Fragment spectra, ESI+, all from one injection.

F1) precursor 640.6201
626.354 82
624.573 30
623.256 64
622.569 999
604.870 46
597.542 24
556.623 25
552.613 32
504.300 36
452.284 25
Best ion formula, uncertain: C40H82NO4+. This scan alone may not settle the call. Some main peaks are unassigned, so the spectrum may be mixed. Elutes at 69.2 min.

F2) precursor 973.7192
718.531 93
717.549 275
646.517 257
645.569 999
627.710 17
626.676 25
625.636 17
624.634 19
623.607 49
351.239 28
Best ion formula, uncertain: C63H98NaO6+. This scan alone may not settle the call. Elutes at 69.1 min.

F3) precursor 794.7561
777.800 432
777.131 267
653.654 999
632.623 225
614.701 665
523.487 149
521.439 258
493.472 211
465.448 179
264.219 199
Best ion formula, uncertain: C50H100NO5+. Elutes at 69.1 min.

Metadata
Organism: Mus musculus
MS platform: LTQ Orbitrap Velos
Study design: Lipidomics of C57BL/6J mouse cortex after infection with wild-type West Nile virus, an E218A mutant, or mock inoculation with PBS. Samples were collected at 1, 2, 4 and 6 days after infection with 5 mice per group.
Sample: material: brain cortex; strain: C57BL/6J; extract: MPLEx chloroform/methanol, lipid phase; time: 2 days; treatment: mock (PBS); method: LC-MS/MS lipidomics, positive mode, C18 150 mm
Title: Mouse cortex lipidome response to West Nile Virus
Tags: omics, lipidomics, WNV
MassIVE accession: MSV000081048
